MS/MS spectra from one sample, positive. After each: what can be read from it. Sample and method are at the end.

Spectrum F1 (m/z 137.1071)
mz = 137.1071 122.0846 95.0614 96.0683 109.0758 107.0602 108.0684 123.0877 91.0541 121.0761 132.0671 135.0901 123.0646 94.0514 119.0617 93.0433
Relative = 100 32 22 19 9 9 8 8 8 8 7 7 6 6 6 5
assignment = [C8H13N2+ (precursor)] - [C5H7N2+ (loss of C3H6)] - [C6H9N2+ (loss of C2H4)] [C6H7N2+ (loss of C2H6)] - - [C7H7+ (loss of CH6N2)] [C7H9N2+ (loss of CH4)] - - - - - [C5H5N2+ (loss of C3H8)]
Call: Ion C8H13N2+, likely [M+H]+ of C8H12N2; structure open. Confidence 0.83. tR 0.5 min.

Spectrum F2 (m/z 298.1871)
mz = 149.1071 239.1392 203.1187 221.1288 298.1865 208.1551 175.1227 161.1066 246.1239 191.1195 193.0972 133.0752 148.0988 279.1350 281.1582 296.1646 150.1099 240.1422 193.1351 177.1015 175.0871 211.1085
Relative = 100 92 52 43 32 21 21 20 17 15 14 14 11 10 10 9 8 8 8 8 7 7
assignment = [C9H13N2+] [C12H19N2O3+ (loss of CH5N3)] [C12H15N2O+ (loss of CH9N3O2)] [C12H17N2O2+ (loss of CH7N3O)] [C13H24N5O3+ (precursor)] [C10H18N5+ (loss of C3H6O3)] [C11H15N2+] [C10H13N2+] - [C11H15N2O+] [C10H13N2O2+] [C8H9N2+] - - [C13H21N4O3+ (loss of NH3)] - - - [C11H17N2O+] [C10H13N2O+] [C10H11N2O+] [C10H15N2O3+ (loss of C3H9N3)]
Call: Best ion formula, uncertain: C13H24N5O3+. Confidence 0.51. tR 0.5 min.

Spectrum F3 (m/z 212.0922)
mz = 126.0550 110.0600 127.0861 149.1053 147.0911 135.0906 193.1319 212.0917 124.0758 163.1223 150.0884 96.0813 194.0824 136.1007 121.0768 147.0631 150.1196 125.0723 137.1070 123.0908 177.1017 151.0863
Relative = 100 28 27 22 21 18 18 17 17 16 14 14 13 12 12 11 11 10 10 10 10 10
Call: Best ion formula, uncertain: C10H14NO4+. tR 0.5 min.

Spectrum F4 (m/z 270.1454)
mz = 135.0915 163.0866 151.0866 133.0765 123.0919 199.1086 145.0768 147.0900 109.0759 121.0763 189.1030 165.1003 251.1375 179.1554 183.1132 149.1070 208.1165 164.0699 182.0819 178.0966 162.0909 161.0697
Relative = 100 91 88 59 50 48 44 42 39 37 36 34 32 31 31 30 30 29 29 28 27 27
assignment = [C8H11N2+] [C9H11N2O+] [C8H11N2O+] [C8H9N2+] [C7H11N2+] [C9H15N2O3+ (loss of C3H5NO)] [C9H9N2+] [C9H11N2+] [C6H9N2+] [C7H9N2+] [C11H13N2O+ (loss of CH7NO3)] [C9H13N2O+] - [C11H19N2+ (loss of CHNO4)] [C9H15N2O2+ (loss of C3H5NO2)] [C9H13N2+] - [C9H10NO2+] [C9H12NO3+ (loss of C3H8N2O)] [C9H12N3O+ (loss of C3H8O3)] [C10H12NO+] [C9H9N2O+]
Call: Ion C12H20N3O4+, likely [M+H]+ of C12H19N3O4; structure open. Confidence 0.73. tR 0.6 min.

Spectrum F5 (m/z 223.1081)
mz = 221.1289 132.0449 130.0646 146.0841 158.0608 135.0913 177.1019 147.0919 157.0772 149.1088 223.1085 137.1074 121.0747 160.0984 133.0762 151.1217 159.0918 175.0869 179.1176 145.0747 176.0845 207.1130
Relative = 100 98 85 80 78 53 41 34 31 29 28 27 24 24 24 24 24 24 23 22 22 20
assignment = - [C8H6NO+ (loss of C3H9NO2)] [C9H8N+ (loss of C2H7NO3)] - [C10H8NO+ (loss of CH7NO2)] [C8H11N2+ (loss of C3H4O3)] [C10H13N2O+ (loss of CH2O2)] [C9H11N2+ (loss of C2H4O3)] [C10H9N2+ (loss of CH6O3)] [C9H13N2+ (loss of C2H2O3)] [C11H15N2O3+ (precursor)] [C8H13N2+ (loss of C3H2O3)] [C7H9N2+] - [C8H9N2+ (loss of C3H6O3)] [C9H15N2+ (loss of C2O3)] [C10H11N2+ (loss of CH2O2 + H2O)] [C10H11N2O+ (loss of CH4O2)] [C10H15N2O+ (loss of CO2)] [C9H9N2+ (loss of C2H6O3)] - -
Call: Ion C11H15N2O3+, likely [M+H]+ of C11H14N2O3; structure open. Confidence 0.75. tR 0.6 min.

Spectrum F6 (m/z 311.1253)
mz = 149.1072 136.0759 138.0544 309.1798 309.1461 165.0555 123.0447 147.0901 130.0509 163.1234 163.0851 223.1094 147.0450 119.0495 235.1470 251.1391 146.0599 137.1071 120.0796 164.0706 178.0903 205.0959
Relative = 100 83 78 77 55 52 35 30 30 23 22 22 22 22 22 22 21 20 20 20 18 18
assignment = [C9H13N2+] [C8H10NO+] [C7H8NO2+] - - [C9H9O3+] [C7H7O2+] [C9H11N2+] [C5H8NO3+] [C10H15N2+] [C9H11N2O+] [C11H15N2O3+ (loss of C3H4O3)] [C9H7O2+] [C8H7O+] - - [C9H8NO+] [C8H13N2+] [C8H10N+] [C9H10NO2+] - [C11H13N2O2+]
Call: The ion is C14H19N2O6+. A better scan would help confirm this. Confidence 0.91. tR 0.6 min.

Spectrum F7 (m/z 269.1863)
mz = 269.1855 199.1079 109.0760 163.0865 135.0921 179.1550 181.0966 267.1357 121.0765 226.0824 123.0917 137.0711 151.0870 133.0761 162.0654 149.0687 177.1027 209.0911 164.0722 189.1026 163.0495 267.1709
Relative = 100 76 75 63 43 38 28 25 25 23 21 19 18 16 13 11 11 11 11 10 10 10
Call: Formula candidates: C14H25N2O3+, score 0.20. tR 0.6 min.

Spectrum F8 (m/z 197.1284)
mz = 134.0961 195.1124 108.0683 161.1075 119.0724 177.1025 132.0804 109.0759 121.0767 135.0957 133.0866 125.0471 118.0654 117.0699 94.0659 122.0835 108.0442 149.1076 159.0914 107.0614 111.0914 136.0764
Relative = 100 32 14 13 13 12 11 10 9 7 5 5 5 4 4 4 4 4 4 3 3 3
assignment = [C9H12N+ (loss of CH5NO2)] - - [C10H13N2+ (loss of 2 H2O)] - - [C9H10N+ (loss of CH7NO2)] [C6H9N2+ (loss of C4H8O2)] [C7H9N2+ (loss of C3H8O2)] - - - [C8H8N+ (loss of C2H9NO2)] [C9H9+ (loss of CH8N2O2)] [C6H8N+] - - - - - - -
Call: Ion C10H17N2O2+, likely [M+H]+ of C10H16N2O2; structure open. Confidence 0.84. tR 0.6 min.
Chance of each structure for C10H16N2O2 [M+H]+: 0.21 Amyclenomycin, NC1C=CC(CCC(N)C(=O)O)C=C1 | 0.08 NCCCCn1c(C=O)ccc1CO (in silico) | 0.71 none of these

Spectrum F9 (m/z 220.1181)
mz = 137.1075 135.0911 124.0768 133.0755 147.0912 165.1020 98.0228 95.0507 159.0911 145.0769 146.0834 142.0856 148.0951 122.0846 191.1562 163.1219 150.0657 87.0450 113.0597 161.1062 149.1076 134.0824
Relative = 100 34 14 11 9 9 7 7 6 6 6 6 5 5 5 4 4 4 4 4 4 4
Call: The ion is C9H18NO5+. Much of the strong signal is not assigned to this ion. tR 0.6 min.

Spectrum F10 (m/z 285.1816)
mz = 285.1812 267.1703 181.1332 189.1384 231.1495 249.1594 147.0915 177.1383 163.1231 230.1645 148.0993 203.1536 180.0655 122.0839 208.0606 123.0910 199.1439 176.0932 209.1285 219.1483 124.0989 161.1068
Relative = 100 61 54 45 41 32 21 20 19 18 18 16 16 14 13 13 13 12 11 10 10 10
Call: Formula candidates: C14H25N2O4+, score 0.76. Top candidate: [M+H]+ of C14H24N2O4. If C14H25N2O4+: fragment formulas: 267.1703 C14H23N2O3+, 249.1594 C14H21N2O2+, 231.1495 C14H19N2O+, 219.1483 C13H19N2O+, 209.1285 C11H17N2O2+, 203.1536 C13H19N2+, 199.1439 C10H19N2O2+, 189.1384 C12H17N2+, 181.1332 C10H17N2O+, 177.1383 C11H17N2+, 176.0932 C7H14NO4+, 163.1231 C10H15N2+, 147.0915 C9H11N2+, 123.0910 C7H11N2+. Precursor loses H2O to 267.1703, 2 H2O to 249.1594, 3 H2O to 231.1495. tR 0.7 min.

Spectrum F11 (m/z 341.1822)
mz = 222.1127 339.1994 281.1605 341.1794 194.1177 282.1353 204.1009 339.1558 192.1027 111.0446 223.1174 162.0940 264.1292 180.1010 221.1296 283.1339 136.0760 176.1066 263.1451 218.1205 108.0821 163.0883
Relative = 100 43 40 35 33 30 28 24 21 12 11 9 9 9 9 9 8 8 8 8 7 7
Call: Precursor loses C2H4O2 to 281.1605. By mass alone: 108.0821 C7H10N+. tR 0.7 min.

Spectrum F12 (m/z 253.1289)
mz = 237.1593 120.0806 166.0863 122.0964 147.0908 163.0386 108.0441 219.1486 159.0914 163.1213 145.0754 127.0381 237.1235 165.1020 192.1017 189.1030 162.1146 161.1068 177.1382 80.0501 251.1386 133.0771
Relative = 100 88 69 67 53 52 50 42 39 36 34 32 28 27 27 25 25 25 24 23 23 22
assignment = - [C8H10N+] [C9H12NO2+ (loss of C2H5N3O)] [C8H12N+] [C9H11N2+] [C9H7O3+ (loss of C2H10N4)] [C6H6NO+] - [C10H11N2+ (loss of CH6N2O3)] [C10H15N2+ (loss of CH2N2O3)] [C9H9N2+] [C6H7O3+] - [C9H13N2O+ (loss of C2H4N2O2)] - - - [C10H13N2+ (loss of CH4N2O3)] - [C5H6N+] - [C8H9N2+]
Call: Ion C11H17N4O3+, likely [M+H]+ of C11H16N4O3; structure open. A better scan would help confirm this. Confidence 0.71. tR 0.7 min.

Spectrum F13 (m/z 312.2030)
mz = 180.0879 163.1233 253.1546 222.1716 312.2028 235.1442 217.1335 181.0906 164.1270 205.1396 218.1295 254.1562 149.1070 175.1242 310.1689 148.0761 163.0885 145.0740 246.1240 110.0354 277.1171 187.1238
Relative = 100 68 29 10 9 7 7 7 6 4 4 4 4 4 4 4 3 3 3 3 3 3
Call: Unassigned. tR 0.7 min.

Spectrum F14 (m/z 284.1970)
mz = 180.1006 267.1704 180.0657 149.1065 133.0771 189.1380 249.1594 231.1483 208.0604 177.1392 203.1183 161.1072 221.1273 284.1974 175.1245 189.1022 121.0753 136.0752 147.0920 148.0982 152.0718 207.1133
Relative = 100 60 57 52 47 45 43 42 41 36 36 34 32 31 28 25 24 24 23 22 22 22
assignment = [C10H14NO2+] [C14H23N2O3+ (loss of NH3)] - [C9H13N2+] [C8H9N2+] [C12H17N2+ (loss of C2H9NO3)] [C14H21N2O2+ (loss of H2O + NH3)] [C14H19N2O+ (loss of 2 H2O + NH3)] - [C11H17N2+] [C12H15N2O+ (loss of C2H11NO2)] - [C12H17N2O2+ (loss of C2H9NO)] [C14H26N3O3+ (precursor)] [C11H15N2+] [C11H13N2O+ (loss of C3H13NO2)] [C7H9N2+] [C8H10NO+] [C9H11N2+] [C6H14NO3+] [C8H10NO2+] [C11H15N2O2+ (loss of C3H11NO)]
Call: Best ion formula, uncertain: C14H26N3O3+. Confidence 0.56. tR 0.7 min.

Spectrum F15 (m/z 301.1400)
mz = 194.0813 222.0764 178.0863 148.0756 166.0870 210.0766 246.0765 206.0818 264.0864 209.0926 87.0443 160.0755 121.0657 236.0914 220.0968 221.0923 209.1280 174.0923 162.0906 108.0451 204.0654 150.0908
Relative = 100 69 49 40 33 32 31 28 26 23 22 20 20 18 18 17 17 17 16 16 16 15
assignment = [C10H12NO3+] [C11H12NO4+ (loss of C2H9NO2)] [C10H12NO2+] [C9H10NO+] [C9H12NO2+] [C10H12NO4+ (loss of C3H9NO2)] - [C11H12NO3+ (loss of C2H9NO3)] - [C10H13N2O3+ (loss of C3H8O3)] [C4H7O2+] [C10H10NO+] [C8H9O+] [C12H14NO4+ (loss of CH7NO2)] [C12H14NO3+ (loss of CH7NO3)] [C11H13N2O3+ (loss of C2H8O3)] [C11H17N2O2+ (loss of C2H4O4)] [C11H12NO+] [C10H12NO+] [C6H6NO+] [C11H10NO3+ (loss of C2H11NO3)] [C9H12NO+]
Call: Best ion formula, uncertain: C13H21N2O6+. A better scan would help confirm this. Confidence 0.89. tR 0.7 min.

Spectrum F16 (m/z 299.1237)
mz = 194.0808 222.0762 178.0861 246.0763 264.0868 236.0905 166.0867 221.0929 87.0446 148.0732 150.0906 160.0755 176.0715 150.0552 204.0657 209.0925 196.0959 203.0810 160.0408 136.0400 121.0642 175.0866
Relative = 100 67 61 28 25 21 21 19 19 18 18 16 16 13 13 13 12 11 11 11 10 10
assignment = [C10H12NO3+] [C11H12NO4+ (loss of C2H7NO2)] [C10H12NO2+] [C13H12NO4+ (loss of 2 H2O + NH3)] [C13H14NO5+ (loss of H2O + NH3)] [C12H14NO4+ (loss of CH5NO2)] [C9H12NO2+] [C11H13N2O3+ (loss of C2H6O3)] [C4H7O2+] - [C9H12NO+] [C10H10NO+] [C10H10NO2+] [C8H8NO2+] [C11H10NO3+ (loss of C2H9NO3)] [C10H13N2O3+ (loss of C3H6O3)] [C10H14NO3+] [C11H11N2O2+ (loss of C2H8O4)] [C9H6NO2+] [C7H6NO2+] [C8H9O+] [C10H11N2O+]
Call: Best ion formula, uncertain: C13H19N2O6+. Confidence 0.81. tR 0.7 min.

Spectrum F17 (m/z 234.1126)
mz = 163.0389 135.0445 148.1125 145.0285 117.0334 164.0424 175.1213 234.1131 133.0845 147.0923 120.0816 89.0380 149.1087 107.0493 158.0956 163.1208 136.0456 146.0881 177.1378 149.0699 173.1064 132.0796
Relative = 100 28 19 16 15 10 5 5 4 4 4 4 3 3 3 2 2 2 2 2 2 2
assignment = [C9H7O3+ (loss of C4H9N)] [C8H7O2+ (loss of C5H9NO)] [C10H14N+ (loss of C3H2O3)] [C9H5O2+ (loss of C4H11NO)] [C8H5O+] - - [C13H16NO3+ (precursor)] - - - - - - - - - - - - - -
Call: Best ion formula, uncertain: C13H16NO3+. Confidence 0.69. tR 0.7 min.
Chance of each structure: 0.14 3-(3,4-dihydroxyphenyl)-1-pyrrolidin-1-ylprop-2-en-1-one, O=C(C=Cc1ccc(O)c(O)c1)N1CCCC1 as [M+H]+ | 0.06 CC(C)(O)CNC(=O)C=Cc1ccc(O)c(O)c1 as [M+H-H2O]+ (in silico) | 0.80 none of these

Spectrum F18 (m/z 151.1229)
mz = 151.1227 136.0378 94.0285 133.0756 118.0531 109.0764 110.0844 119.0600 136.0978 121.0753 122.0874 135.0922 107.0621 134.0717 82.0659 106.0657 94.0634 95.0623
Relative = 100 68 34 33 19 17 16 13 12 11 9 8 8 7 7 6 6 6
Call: Ion C9H15N2+, likely [M+H]+ of C9H14N2; structure open. Much of the strong signal is not assigned to this ion. tR 0.8 min.

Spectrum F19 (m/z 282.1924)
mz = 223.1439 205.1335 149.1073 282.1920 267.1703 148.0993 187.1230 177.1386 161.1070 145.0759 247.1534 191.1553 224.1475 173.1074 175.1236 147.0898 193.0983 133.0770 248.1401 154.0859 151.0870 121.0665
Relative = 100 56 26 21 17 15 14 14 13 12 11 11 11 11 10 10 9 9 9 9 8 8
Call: Precursor loses H2O + NH3 to 247.1534. tR 0.8 min.

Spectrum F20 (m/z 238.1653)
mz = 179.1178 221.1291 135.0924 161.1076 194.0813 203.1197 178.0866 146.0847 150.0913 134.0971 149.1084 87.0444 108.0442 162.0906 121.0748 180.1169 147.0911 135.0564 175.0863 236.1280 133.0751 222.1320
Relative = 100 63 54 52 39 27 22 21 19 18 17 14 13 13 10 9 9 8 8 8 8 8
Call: Not annotated. tR 0.8 min.

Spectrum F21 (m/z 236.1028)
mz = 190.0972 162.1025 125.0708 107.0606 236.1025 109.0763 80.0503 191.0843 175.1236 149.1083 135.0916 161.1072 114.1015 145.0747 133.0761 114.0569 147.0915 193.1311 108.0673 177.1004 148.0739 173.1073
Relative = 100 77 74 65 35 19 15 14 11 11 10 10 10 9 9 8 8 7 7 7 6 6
assignment = [C10H12N3O+ (loss of CH2O2)] [C9H12N3+ (loss of C2H2O3)] [C6H9N2O+] [C6H7N2+] [C11H14N3O3+ (precursor)] [C6H9N2+] [C5H6N+] - - [C9H13N2+ (loss of C2HNO3)] [C8H11N2+] [C10H13N2+ (loss of CHNO3)] - [C9H9N2+ (loss of C2H5NO3)] [C8H9N2+] - [C9H11N2+ (loss of C2H3NO3)] - - [C10H13N2O+ (loss of CHNO2)] [C9H10NO+ (loss of C2H4N2O2)] -
Call: Ion C11H14N3O3+, likely [M+H]+ of C11H13N3O3; structure open. Confidence 0.86. tR 1.0 min.

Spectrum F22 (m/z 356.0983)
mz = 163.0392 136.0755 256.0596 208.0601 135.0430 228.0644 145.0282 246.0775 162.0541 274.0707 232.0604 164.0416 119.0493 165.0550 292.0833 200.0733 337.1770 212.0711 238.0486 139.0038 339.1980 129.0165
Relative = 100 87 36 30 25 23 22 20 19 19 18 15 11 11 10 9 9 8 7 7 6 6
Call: Reads as metal adduct ion. Confidence 0.50. tR 1.1 min.

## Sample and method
Organism or sample type: Solanum tuberosum
Mass spectrometer: maXis
Preparation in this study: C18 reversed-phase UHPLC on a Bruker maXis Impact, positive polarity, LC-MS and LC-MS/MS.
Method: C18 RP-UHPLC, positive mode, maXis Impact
Title: Food potato 2018
Tags: Food, potato
Accession: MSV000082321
